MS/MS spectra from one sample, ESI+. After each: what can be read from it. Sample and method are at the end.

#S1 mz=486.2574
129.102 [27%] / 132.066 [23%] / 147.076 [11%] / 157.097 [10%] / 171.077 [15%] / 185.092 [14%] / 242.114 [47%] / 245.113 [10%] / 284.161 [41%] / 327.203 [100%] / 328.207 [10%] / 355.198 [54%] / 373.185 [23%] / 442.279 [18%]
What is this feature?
Tentative formulas, best first: C21H36N5O8+ 0.10. Low-mass fragments fit 171.077 C7H11N2O3+, 157.097 C7H13N2O2+, 147.076 C5H11N2O3+, 132.066 C5H10NO3+, 129.102 C6H13N2O+. It comes off at 88 s.

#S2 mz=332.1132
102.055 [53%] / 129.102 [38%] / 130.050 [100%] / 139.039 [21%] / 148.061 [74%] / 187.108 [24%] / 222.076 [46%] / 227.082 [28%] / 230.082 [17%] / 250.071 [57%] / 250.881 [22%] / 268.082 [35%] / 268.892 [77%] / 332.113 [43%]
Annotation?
Low-mass fragments fit 139.039 C7H7O3+, 130.050 C5H8NO3+, 129.102 C6H13N2O+, 102.055 C4H8NO2+. It comes off at 55 s.

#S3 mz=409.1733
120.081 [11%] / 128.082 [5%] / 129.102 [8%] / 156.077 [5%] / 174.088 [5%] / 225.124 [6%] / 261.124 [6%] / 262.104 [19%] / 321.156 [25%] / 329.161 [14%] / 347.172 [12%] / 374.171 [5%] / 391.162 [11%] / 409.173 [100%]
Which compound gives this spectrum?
Best ion formula, uncertain: C18H25N4O7+. A better scan would help confirm this. Estimated probability 0.78. It comes off at 120 s.
Peaks: 128.082 = C5H10N3O+; 129.102 = C6H13N2O+; 156.077 = C6H10N3O2+; 174.088 = C6H12N3O3+; 225.124 = C11H17N2O3+; 261.124 = C14H17N2O3+; 262.104 = C9H16N3O6+; 321.156 = C15H21N4O4+ loss of C3H4O3; 347.172 = C17H23N4O4+ loss of CH2O3; 391.162 = C18H23N4O6+ loss of H2O; 409.173 = C18H25N4O7+ (precursor)

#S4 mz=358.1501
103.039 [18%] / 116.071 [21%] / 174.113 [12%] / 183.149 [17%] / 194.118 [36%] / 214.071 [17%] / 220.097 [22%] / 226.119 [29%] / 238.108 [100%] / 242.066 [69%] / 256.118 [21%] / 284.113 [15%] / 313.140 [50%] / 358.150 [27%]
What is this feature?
Ion C16H24NO8+, likely [M+H]+ of C16H23NO8; structure open. Estimated probability 0.71. It comes off at 132 s.
Peaks: 103.039 = C4H7O3+; 116.071 = C5H10NO2+; 174.113 = C8H16NO3+; 194.118 = C11H16NO2+; 214.071 = C9H12NO5+; 220.097 = C12H14NO3+; 238.108 = C12H16NO4+; 242.066 = C10H12NO6+; 256.118 = C12H18NO5+; 284.113 = C13H18NO6+ loss of C3H6O2; 358.150 = C16H24NO8+ (precursor)

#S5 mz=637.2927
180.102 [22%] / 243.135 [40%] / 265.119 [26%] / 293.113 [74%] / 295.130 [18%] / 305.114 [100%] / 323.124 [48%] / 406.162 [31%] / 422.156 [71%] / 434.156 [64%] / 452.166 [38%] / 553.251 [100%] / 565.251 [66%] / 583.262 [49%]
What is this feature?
Precursor loses 3 H2O to 583.262. It comes off at 117 s.

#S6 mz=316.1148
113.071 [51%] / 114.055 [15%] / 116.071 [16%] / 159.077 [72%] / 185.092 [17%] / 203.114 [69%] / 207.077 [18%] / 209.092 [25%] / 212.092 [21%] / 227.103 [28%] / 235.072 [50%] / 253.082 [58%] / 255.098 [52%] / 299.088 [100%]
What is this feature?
Ion C12H18N3O7+, likely [M+H]+ of C12H17N3O7; structure open. Class: Carboxylic acids and derivatives. Estimated probability 0.85. It comes off at 84 s.
Peaks: 113.071 = C5H9N2O+; 114.055 = C5H8NO2+; 116.071 = C5H10NO2+; 159.077 = C6H11N2O3+; 185.092 = C8H13N2O3+; 207.077 = C10H11N2O3+; 209.092 = C10H13N2O3+; 212.092 = C10H14NO4+; 227.103 = C10H15N2O4+ loss of C2H3NO3; 235.072 = C11H11N2O4+ loss of CH7NO3; 253.082 = C11H13N2O5+ loss of CH5NO2; 255.098 = C11H15N2O5+ loss of CH3NO2; 299.088 = C12H15N2O7+ loss of NH3

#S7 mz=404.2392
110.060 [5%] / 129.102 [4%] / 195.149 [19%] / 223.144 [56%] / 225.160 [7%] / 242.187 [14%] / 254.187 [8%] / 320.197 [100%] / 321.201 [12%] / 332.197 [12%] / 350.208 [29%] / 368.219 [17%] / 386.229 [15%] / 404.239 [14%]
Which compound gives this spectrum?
Ion C18H34N3O7+, likely [M+H]+ of C18H33N3O7; structure open. Estimated probability 0.81. It comes off at 43 s.
Peaks: 110.060 = C6H8NO+; 129.102 = C6H13N2O+; 195.149 = C11H19N2O+; 223.144 = C12H19N2O2+; 225.160 = C12H21N2O2+; 242.187 = C12H24N3O2+; 254.187 = C13H24N3O2+; 320.197 = C17H26N3O3+ loss of CH8O4; 332.197 = C18H26N3O3+ loss of H8O4; 350.208 = C18H28N3O4+ loss of 3 H2O; 368.219 = C18H30N3O5+ loss of 2 H2O; 386.229 = C18H32N3O6+ loss of H2O; 404.239 = C18H34N3O7+ (precursor)

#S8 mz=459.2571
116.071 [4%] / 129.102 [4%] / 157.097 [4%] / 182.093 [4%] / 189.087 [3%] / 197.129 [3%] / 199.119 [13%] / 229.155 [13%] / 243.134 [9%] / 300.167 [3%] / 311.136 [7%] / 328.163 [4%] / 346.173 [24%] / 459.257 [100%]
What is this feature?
Tentative formulas, best first: C19H35N6O7+ 0.38. Low-mass fragments fit 157.097 C7H13N2O2+, 129.102 C6H13N2O+, 116.071 C5H10NO2+. It comes off at 110 s.

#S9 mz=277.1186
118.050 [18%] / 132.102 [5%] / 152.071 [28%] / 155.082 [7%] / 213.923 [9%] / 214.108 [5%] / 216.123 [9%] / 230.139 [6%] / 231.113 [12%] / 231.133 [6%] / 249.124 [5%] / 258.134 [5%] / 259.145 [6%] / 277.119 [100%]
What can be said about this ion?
Tentatively JS-3, O=C1NC(Cc2ccc(O)c(O)c2)C(=O)N2CCCC12 or a related isomer (C14H16N2O4, [M+H]+). Class: Carboxylic acids and derivatives. Estimated probability 0.53. It comes off at 48 s.
Ranked candidates for C14H16N2O4 [M+H]+: JS-3, O=C1NC(Cc2ccc(O)c(O)c2)C(=O)N2CCCC12, p=0.53; none of these, p=0.47
Peaks: 118.050 = C4H8NO3+; 152.071 = C8H10NO2+; 155.082 = C7H11N2O2+; 231.113 = C13H15N2O2+ loss of CH2O2; 249.124 = C13H17N2O3+ loss of CO; 277.119 = C14H17N2O4+ (precursor)

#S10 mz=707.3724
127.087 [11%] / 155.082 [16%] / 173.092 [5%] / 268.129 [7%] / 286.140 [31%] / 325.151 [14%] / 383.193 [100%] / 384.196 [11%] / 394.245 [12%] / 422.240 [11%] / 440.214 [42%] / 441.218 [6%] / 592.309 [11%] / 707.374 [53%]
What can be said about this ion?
Ion C32H51N8O10+, likely [M+H]+ of C32H50N8O10; structure open. Estimated probability 0.90. It comes off at 130 s.
Peaks: 127.087 = C6H11N2O+; 155.082 = C7H11N2O2+; 173.092 = C7H13N2O3+; 268.129 = C12H18N3O4+; 286.140 = C12H20N3O5+; 440.214 = C19H30N5O7+; 592.309 = C27H42N7O8+; 707.374 = C32H51N8O10+ (precursor)

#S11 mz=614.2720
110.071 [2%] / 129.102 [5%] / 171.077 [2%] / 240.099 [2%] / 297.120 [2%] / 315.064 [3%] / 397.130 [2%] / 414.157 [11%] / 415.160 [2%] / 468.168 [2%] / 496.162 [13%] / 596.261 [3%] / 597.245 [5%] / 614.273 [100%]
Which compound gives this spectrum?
Tentative formulas, best first: C29H37FN7O7+ 0.69; C31H40N3O10+ 0.27. The first would be C29H36FN7O7 as [M+H]+. If C29H37FN7O7+: main product ions: 597.245 C29H34FN6O7+, 596.261 C29H35FN7O6+, 496.162 C24H23FN5O6+, 171.077 C7H11N2O3+, 129.102 C6H13N2O+, 110.071 C5H8N3+. Precursor loses NH3 to 597.245, H2O to 596.261. It comes off at 105 s.

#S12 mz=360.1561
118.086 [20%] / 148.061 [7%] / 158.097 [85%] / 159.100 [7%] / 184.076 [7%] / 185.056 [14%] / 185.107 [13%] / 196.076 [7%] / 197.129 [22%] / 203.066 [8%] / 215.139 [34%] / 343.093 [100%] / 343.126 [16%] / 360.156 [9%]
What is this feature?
Ion C18H22N3O5+, likely [M+H]+ of C18H21N3O5; structure open. Estimated probability 0.96. It comes off at 123 s.
Ranked candidates for C18H21N3O5 [M+H]+: CC1NC(C(=O)NC(CCC(=O)O)C(=O)O)Cc2c1[nH]c1ccccc21 (in silico), p=0.17; none of these, p=0.83
Peaks: 118.086 = C5H12NO2+; 148.061 = C5H10NO4+; 158.097 = C11H12N+; 184.076 = C12H10NO+; 185.056 = C7H9N2O4+; 185.107 = C12H13N2+; 196.076 = C13H10NO+; 197.129 = C10H17N2O2+; 203.066 = C7H11N2O5+; 360.156 = C18H22N3O5+ (precursor)

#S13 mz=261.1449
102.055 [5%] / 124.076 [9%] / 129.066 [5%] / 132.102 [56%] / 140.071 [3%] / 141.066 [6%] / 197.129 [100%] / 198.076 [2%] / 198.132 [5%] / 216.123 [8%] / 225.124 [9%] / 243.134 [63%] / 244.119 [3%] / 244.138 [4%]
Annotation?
Tentatively Glu-Leu, CC(C)CC(NC(=O)C(N)CCC(=O)O)C(=O)O or a related isomer (C11H20N2O5, [M+H]+). Class: Carboxylic acids and derivatives. Estimated probability 0.50. It comes off at 41 s.
Ranked candidates for C11H20N2O5 [M+H]+: Glu-Leu, CC(C)CC(NC(=O)C(N)CCC(=O)O)C(=O)O, p=0.34; glutamylisoleucine, CCC(C)C(NC(=O)C(N)CCC(=O)O)C(=O)O, p=0.05; none of these, p=0.61
Peaks: 102.055 = C4H8NO2+; 124.076 = C7H10NO+; 129.066 = C5H9N2O2+; 132.102 = C6H14NO2+; 141.066 = C6H9N2O2+; 197.129 = C10H17N2O2+ loss of CH2O2 + H2O; 216.123 = C10H18NO4+ loss of CH3NO; 225.124 = C11H17N2O3+ loss of 2 H2O; 243.134 = C11H19N2O4+ loss of H2O

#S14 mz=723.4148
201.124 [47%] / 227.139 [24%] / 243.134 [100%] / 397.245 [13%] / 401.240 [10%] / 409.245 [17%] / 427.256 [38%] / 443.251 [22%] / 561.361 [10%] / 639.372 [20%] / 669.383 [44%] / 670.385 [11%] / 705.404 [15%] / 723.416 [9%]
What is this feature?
Tentatively CC(=O)N(O)CCCCCNC(=O)CCC(=O)N(O)CCCCCNC(=O)CCC(=O)N(O)CCCCCNCC1(O)OC(CO)C(O)C1O or a related isomer (C31H58N6O13, [M+H]+). Class: Organooxygen compounds. Estimated probability 0.52. It comes off at 135 s.
Ranked candidates for C31H58N6O13 [M+H]+: CC(=O)N(O)CCCCCNC(=O)CCC(=O)N(O)CCCCCNC(=O)CCC(=O)N(O)CCCCCNCC1(O)OC(CO)C(O)C1O, p=0.39; none of these, p=0.61
Peaks: 201.124 = C9H17N2O3+; 227.139 = C11H19N2O3+; 243.134 = C11H19N2O4+; 561.361 = C25H49N6O8+; 669.383 = C31H53N6O10+ loss of 3 H2O; 705.404 = C31H57N6O12+ loss of H2O; 723.416 = C31H59N6O13+ (precursor)

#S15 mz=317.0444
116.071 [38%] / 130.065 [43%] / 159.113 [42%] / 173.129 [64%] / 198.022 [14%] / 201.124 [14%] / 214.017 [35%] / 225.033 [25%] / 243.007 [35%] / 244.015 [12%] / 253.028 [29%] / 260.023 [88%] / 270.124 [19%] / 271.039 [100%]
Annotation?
Ion C11H13N2O7S+, likely [M+H]+ of C11H12N2O7S; structure open. Class: Carboxylic acids and derivatives. Estimated probability 0.87. It comes off at 113 s.
Peaks: 116.071 = C5H10NO2+; 130.065 = C9H8N+; 198.022 = C8H8NO3S+; 214.017 = C8H8NO4S+; 225.033 = C9H9N2O3S+ loss of C2H4O4; 243.007 = C8H7N2O5S+ loss of C3H6O2; 244.015 = C8H8N2O5S+•; 253.028 = C10H9N2O4S+ loss of CH2O2 + H2O; 260.023 = C9H10NO6S+ loss of C2H3NO; 271.039 = C10H11N2O5S+ loss of CH2O2

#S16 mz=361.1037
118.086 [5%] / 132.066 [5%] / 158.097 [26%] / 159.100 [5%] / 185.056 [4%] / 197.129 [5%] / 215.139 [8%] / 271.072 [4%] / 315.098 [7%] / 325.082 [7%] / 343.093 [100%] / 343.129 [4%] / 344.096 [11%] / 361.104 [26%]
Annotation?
Tentative formulas, best first: C12H22N2NaO7S+ 0.63. The first would be C12H22N2O7S as [M+Na]+. If C12H22N2NaO7S+: fragment formulas: 343.093 C12H20N2NaO6S+, 315.098 C11H20N2NaO5S+, 215.139 C10H19N2O3+, 197.129 C10H17N2O2+, 185.056 C7H9N2O4+, 158.097 C11H12N+, 132.066 C5H10NO3+, 118.086 C5H12NO2+. Precursor loses H2O to 343.093. It comes off at 124 s.

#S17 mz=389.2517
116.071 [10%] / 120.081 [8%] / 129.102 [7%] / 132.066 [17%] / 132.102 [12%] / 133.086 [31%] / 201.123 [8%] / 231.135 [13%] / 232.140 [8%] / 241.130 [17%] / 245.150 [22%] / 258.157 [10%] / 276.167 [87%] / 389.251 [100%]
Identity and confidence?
Best ion formula, uncertain: C16H33N6O5+. Estimated probability 0.67. It comes off at 134 s.
Peaks: 116.071 = C5H10NO2+; 129.102 = C6H13N2O+; 132.066 = C5H10NO3+; 132.102 = C6H14NO2+; 133.086 = C6H13O3+; 201.123 = C9H17N2O3+; 231.135 = C10H19N2O4+; 232.140 = C8H18N5O3+; 241.130 = C10H17N4O3+; 245.150 = C11H21N2O4+; 258.157 = C10H20N5O3+; 276.167 = C10H22N5O4+; 389.251 = C16H33N6O5+ (precursor)

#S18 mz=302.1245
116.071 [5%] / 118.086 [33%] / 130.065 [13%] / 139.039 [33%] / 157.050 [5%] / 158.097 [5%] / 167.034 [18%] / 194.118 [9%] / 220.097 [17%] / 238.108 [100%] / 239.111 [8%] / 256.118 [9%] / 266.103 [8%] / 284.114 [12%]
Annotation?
Ion C13H20NO7+, likely [M+H]+ of C13H19NO7; structure open. Estimated probability 0.89. It comes off at 120 s.
Peaks: 116.071 = C5H10NO2+; 118.086 = C5H12NO2+; 130.065 = C9H8N+; 139.039 = C7H7O3+; 157.050 = C7H9O4+; 158.097 = C11H12N+; 167.034 = C8H7O4+; 194.118 = C11H16NO2+; 220.097 = C12H14NO3+ loss of CH6O4; 238.108 = C12H16NO4+ loss of CH2O2 + H2O; 256.118 = C12H18NO5+ loss of CH2O2; 266.103 = C13H16NO5+ loss of 2 H2O; 284.114 = C13H18NO6+ loss of H2O

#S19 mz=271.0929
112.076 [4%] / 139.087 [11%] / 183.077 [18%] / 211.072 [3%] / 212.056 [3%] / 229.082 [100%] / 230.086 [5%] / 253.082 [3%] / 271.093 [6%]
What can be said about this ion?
Ion C11H15N2O6+, likely [M+H]+ of C11H14N2O6; structure open. Class: Carboxylic acids and derivatives. Estimated probability 0.89. It comes off at 95 s.
Peaks: 112.076 = C6H10NO+; 139.087 = C7H11N2O+; 183.077 = C8H11N2O3+ loss of C3H4O3; 229.082 = C9H13N2O5+ loss of C2H2O; 271.093 = C11H15N2O6+ (precursor)

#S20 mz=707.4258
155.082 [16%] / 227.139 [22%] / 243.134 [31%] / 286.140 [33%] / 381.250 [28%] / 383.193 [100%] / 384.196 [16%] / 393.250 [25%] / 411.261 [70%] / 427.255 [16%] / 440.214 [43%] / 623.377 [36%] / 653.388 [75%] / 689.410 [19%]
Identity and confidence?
Low-mass fragments fit 155.082 C7H11N2O2+. It comes off at 127 s.

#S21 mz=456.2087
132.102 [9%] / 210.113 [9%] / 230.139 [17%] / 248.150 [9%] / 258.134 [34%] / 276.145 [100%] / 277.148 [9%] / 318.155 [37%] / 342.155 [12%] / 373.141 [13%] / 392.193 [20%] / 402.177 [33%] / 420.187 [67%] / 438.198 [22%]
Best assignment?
Ion C18H34NO12+, likely [M+H]+ of C18H33NO12; structure open. Estimated probability 0.83. It comes off at 39 s.
Peaks: 132.102 = C6H14NO2+; 210.113 = C11H16NO3+; 230.139 = C11H20NO4+; 248.150 = C11H22NO5+; 258.134 = C12H20NO5+; 276.145 = C12H22NO6+; 318.155 = C14H24NO7+; 342.155 = C16H24NO7+; 392.193 = C17H30NO9+ loss of CH2O2 + H2O; 402.177 = C18H28NO9+ loss of 3 H2O; 420.187 = C18H30NO10+ loss of 2 H2O; 438.198 = C18H32NO11+ loss of H2O

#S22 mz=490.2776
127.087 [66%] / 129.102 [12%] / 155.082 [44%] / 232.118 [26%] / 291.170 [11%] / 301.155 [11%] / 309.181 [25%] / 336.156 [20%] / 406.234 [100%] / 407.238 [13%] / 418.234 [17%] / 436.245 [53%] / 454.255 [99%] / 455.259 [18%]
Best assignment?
Best ion formula, uncertain: C22H40N3O9+. A better scan would help confirm this. Estimated probability 0.64. It comes off at 126 s.
Peaks: 127.087 = C6H11N2O+; 129.102 = C6H13N2O+; 155.082 = C7H11N2O2+; 232.118 = C10H18NO5+; 309.181 = C16H25N2O4+; 406.234 = C21H32N3O5+ loss of CH8O4; 418.234 = C22H32N3O5+ loss of H8O4; 436.245 = C22H34N3O6+ loss of 3 H2O; 454.255 = C22H36N3O7+ loss of 2 H2O

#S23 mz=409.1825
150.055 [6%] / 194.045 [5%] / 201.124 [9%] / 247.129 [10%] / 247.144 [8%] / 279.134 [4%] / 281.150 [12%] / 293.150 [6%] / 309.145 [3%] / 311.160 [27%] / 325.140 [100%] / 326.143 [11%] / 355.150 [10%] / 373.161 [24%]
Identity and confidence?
Ion C16H29N2O10+, likely [M+H]+ of C16H28N2O10; structure open. Estimated probability 0.75. It comes off at 54 s.
Peaks: 150.055 = C8H8NO2+; 194.045 = C9H8NO4+; 201.124 = C9H17N2O3+; 247.129 = C10H19N2O5+; 247.144 = C14H19N2O2+; 279.134 = C14H19N2O4+; 281.150 = C14H21N2O4+; 293.150 = C15H21N2O4+; 311.160 = C15H23N2O5+ loss of CH6O5; 325.140 = C15H21N2O6+ loss of CH8O4; 355.150 = C16H23N2O7+ loss of 3 H2O; 373.161 = C16H25N2O8+ loss of 2 H2O

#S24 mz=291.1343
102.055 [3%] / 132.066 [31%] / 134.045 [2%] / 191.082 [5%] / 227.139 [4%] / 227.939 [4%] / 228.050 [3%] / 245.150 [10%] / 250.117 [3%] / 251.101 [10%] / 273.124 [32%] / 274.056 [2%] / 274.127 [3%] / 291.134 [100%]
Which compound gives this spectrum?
Best ion formula, uncertain: C15H19N2O4+. This spectrum alone may not be enough to confirm it. Estimated probability 0.58. It comes off at 54 s.
Ranked candidates for C15H18N2O4 [M+H]+: CC(CC(=O)O)NC(Cc1c[nH]c2ccccc12)C(=O)O, p=0.09; COC(=O)C(C)NC(Cc1c[nH]c2ccccc12)C(=O)O (in silico), p=0.05; none of these, p=0.86
Peaks: 102.055 = C4H8NO2+; 132.066 = C5H10NO3+; 134.045 = C4H8NO4+; 191.082 = C10H11N2O2+; 273.124 = C15H17N2O3+ loss of H2O; 291.134 = C15H19N2O4+ (precursor)

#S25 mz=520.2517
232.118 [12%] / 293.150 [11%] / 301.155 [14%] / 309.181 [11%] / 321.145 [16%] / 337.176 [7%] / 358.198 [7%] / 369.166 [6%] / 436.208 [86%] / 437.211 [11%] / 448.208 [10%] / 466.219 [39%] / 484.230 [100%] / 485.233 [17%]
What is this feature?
Precursor loses 2 H2O to 484.230, 3 H2O to 466.219. It comes off at 79 s.

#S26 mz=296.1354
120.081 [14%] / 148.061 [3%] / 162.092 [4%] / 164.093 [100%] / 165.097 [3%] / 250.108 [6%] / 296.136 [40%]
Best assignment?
Tentatively n6-ethyladenosine, CCNc1ncnc2c1ncn2C1OC(CO)C(O)C1O or a related isomer (C12H17N5O4, [M+H]+). Class: Purine nucleosides. Estimated probability 0.67. It comes off at 58 s.
Ranked candidates for C12H17N5O4 [M+H]+: N6,N6-Dimethyladenosine, CN(C)c1ncnc2c1ncn2C1OC(CO)C(O)C1O, p=0.16; n6-ethyladenosine, CCNc1ncnc2c1ncn2C1OC(CO)C(O)C1O, p=0.03; none of these, p=0.81
Peaks: 162.092 = C10H12NO+; 164.093 = C7H10N5+; 296.136 = C12H18N5O4+ (precursor)

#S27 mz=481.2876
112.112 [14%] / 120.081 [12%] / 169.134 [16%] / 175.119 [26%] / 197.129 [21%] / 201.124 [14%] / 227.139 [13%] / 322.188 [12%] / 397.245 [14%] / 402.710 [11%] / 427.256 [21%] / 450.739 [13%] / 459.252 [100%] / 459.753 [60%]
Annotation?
Precursor loses 3 H2O to 427.256. Low-mass fragments fit 169.134 C9H17N2O+, 112.112 C7H14N+. It comes off at 135 s.

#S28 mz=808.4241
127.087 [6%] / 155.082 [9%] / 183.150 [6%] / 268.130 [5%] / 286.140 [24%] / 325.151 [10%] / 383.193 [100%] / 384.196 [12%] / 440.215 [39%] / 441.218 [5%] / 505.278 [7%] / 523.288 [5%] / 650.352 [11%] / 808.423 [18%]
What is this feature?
Low-mass fragments fit 155.082 C7H11N2O2+, 127.087 C6H11N2O+. It comes off at 132 s.

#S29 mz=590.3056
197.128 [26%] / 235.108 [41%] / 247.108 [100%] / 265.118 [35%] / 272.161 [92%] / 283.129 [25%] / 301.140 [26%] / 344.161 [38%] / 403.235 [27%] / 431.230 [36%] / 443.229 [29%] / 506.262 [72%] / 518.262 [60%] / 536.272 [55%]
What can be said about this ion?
Unknown. It comes off at 90 s.

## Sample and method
Sample origin: Streptomyces sp. OV198
Acquired on: Q Exactive
Extract: methanol-water (1:1)
Strain: Streptomyces sp. OV198
Medium: R2A
Material: culture supernatant
Method: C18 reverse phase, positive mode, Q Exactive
Title: Populus trees 153 microbial isolates
Tags: Populus tree, Plant-microbiome
